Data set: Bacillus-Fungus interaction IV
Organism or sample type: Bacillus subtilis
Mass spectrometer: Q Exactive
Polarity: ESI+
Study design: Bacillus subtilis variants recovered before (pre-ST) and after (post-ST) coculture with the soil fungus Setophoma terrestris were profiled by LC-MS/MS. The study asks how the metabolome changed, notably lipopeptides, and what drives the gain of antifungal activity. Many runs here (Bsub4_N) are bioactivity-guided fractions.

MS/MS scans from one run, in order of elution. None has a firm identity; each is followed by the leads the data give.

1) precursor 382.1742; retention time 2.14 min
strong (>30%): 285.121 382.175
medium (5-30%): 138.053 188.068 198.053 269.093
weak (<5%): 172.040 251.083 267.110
Likely Pro-Phe-Pro, O=C(NC(Cc1ccccc1)C(=O)N1CCCC1C(=O)O)C1CCCN1 or a close isomer (C19H25N3O4, [M+Na]+). Class: Polypeptides. Estimated probability 0.72.
Peaks:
- 138.053 C5H9NNaO2+
- 188.068 C9H11NNaO2+
- 198.053 C10H9NNaO2+
- 267.110 C14H16N2NaO2+
- 285.121 C14H18N2NaO3+ loss of C5H7NO
- 382.175 C19H25N3NaO4+ precursor
Possible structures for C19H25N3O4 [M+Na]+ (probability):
- Pro-Phe-Pro, O=C(NC(Cc1ccccc1)C(=O)N1CCCC1C(=O)O)C1CCCN1, p=72%
- Phe-Pro-Pro, NC(Cc1ccccc1)C(=O)N1CCCC1C(=O)N1CCCC1C(=O)O, p=6%
- none of these, p=22%

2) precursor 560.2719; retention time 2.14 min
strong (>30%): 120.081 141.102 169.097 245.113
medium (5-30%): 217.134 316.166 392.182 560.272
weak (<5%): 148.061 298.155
Likely CC(N)C(=O)N1CCCC1C(=O)NC(Cc1ccccc1)C(=O)N1CCCC1C(=O)NC(CCC(=O)O)C(=O)O or a close isomer (C27H37N5O8, [M+H]+). Class: Polypeptides. Estimated probability 0.77.
Peaks:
- 120.081 C8H10N+
- 141.102 C7H13N2O+
- 169.097 C8H13N2O2+
- 217.134 C13H17N2O+
- 245.113 C10H17N2O5+
- 316.166 C17H22N3O3+
- 392.182 C19H26N3O6+
- 560.272 C27H38N5O8+ precursor
Possible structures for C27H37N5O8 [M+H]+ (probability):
- CC(N)C(=O)N1CCCC1C(=O)NC(Cc1ccccc1)C(=O)N1CCCC1C(=O)NC(CCC(=O)O)C(=O)O, p=77%
- none of these, p=23%

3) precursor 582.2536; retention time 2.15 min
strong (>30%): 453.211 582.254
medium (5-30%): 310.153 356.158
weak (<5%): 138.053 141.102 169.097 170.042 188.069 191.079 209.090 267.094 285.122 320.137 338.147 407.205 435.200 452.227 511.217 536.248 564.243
Likely CC(N)C(=O)N1CCCC1C(=O)NC(Cc1ccccc1)C(=O)N1CCCC1C(=O)NC(CCC(=O)O)C(=O)O or a close isomer (C27H37N5O8, [M+Na]+). Estimated probability 0.74.
Peaks:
- 138.053 C5H9NNaO2+
- 188.069 C9H11NNaO2+
- 209.090 C8H14N2NaO3+
- 267.094 C7H15N4O7+
- 285.122 C14H18N2NaO3+
- 310.153 C16H21N3NaO2+
- 453.211 C22H30N4NaO5+
- 536.248 C26H35N5NaO6+ loss of CH2O2
- 564.243 C27H35N5NaO7+ loss of H2O
- 582.254 C27H37N5NaO8+ precursor
Possible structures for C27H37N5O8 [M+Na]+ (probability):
- CC(N)C(=O)N1CCCC1C(=O)NC(Cc1ccccc1)C(=O)N1CCCC1C(=O)NC(CCC(=O)O)C(=O)O, p=74%
- none of these, p=26%

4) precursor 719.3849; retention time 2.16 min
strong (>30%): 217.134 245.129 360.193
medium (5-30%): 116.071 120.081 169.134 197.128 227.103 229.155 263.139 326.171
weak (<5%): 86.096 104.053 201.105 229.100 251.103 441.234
Best ion formula, uncertain: C32H59N6O8S2+. Another ion of the same compound would help confirm this. Estimated probability 0.55.
Peaks:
- 116.071 C5H10NO2+
- 120.081 C8H10N+
- 169.134 C9H17N2O+
- 197.128 C10H17N2O2+
- 217.134 C13H17N2O+
- 227.103 C10H15N2O4+
- 229.155 C11H21N2O3+
- 245.129 C14H17N2O2+
- 263.139 C14H19N2O3+

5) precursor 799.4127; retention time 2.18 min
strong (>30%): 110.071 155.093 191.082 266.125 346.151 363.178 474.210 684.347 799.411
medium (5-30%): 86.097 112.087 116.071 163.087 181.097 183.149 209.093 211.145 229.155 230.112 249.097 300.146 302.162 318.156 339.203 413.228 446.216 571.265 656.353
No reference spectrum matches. Formula: undetermined. By mass alone: 155.093 C6H11N4O+, 116.071 C5H10NO2+, 112.087 C5H10N3+, 110.071 C5H8N3+, 86.097 C5H12N+.

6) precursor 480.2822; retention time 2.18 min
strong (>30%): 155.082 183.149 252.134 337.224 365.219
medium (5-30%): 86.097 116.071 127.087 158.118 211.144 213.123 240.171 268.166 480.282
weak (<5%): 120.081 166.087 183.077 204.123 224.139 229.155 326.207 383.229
Tentatively CCC(C)C(NC(=O)C1CCCN1C(=O)CNC(=O)C1CCCN1)C(=O)N1CCCC1C(=O)O or a related isomer (C23H37N5O6, [M+H]+). Class: Polypeptides. Estimated probability 0.57.
Peaks:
- 86.097 C5H12N+
- 116.071 C5H10NO2+
- 127.087 C6H11N2O+
- 155.082 C7H11N2O2+
- 158.118 C8H16NO2+
- 183.077 C8H11N2O3+
- 183.149 C10H19N2O+
- 211.144 C11H19N2O2+
- 213.123 C10H17N2O3+
- 240.171 C12H22N3O2+
- 252.134 C12H18N3O3+
- 268.166 C13H22N3O3+
- 337.224 C17H29N4O3+
- 365.219 C18H29N4O4+
- 480.282 C23H38N5O6+ precursor
Possible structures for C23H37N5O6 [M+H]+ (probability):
- CCC(C)C(NC(=O)C1CCCN1C(=O)CNC(=O)C1CCCN1)C(=O)N1CCCC1C(=O)O, p=57%
- CC(C)CC(NC(=O)C1CCCN1C(=O)CNC(=O)C1CCCN1)C(=O)N1CCCC1C(=O)O (in silico), p=3%
- none of these, p=40%

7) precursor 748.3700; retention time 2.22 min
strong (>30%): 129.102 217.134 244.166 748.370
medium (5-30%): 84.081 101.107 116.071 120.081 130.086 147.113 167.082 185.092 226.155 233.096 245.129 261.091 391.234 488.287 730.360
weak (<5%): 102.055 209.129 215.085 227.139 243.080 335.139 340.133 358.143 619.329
Likely CSCCC(NC(=O)C(N)CCC(=O)O)C(=O)N1CCCC1C(=O)NC(Cc1ccccc1)C(=O)N1CCCC1C(=O)NC(CCCCN)C(=O)O or a close isomer (C35H53N7O9S, [M+H]+). Class: Polypeptides. Estimated probability 0.78.
Peaks:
- 84.081 C5H10N+
- 101.107 C5H13N2+
- 116.071 C5H10NO2+
- 120.081 C8H10N+
- 129.102 C6H13N2O+
- 130.086 C6H12NO2+
- 147.113 C6H15N2O2+
- 167.082 C8H11N2O2+
- 185.092 C8H13N2O3+
- 209.129 C11H17N2O2+
- 217.134 C13H17N2O+
- 226.155 C11H20N3O2+
- 244.166 C11H22N3O3+
- 245.129 C14H17N2O2+
- 619.329 C30H47N6O6S+
- 730.360 C35H52N7O8S+ loss of H2O
- 748.370 C35H54N7O9S+ precursor
Possible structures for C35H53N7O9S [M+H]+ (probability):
- CSCCC(NC(=O)C(N)CCC(=O)O)C(=O)N1CCCC1C(=O)NC(Cc1ccccc1)C(=O)N1CCCC1C(=O)NC(CCCCN)C(=O)O, p=78%
- none of these, p=22%

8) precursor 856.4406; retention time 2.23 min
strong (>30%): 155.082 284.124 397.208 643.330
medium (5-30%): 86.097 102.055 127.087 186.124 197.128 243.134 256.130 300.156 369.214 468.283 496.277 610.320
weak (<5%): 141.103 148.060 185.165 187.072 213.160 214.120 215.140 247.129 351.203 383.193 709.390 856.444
C37H62N9O14+; most likely C37H61N9O14 as [M+H]+. No structure assigned. Class: Carboxylic acids and derivatives. Estimated probability 0.81.
Peaks:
- 86.097 C5H12N+
- 102.055 C4H8NO2+
- 127.087 C6H11N2O+
- 155.082 C7H11N2O2+
- 186.124 C8H16N3O2+
- 187.072 C7H11N2O4+
- 197.128 C10H17N2O2+
- 243.134 C11H19N2O4+
- 247.129 C10H19N2O5+
- 256.130 C11H18N3O4+
- 284.124 C12H18N3O5+
- 856.444 C37H62N9O14+ precursor
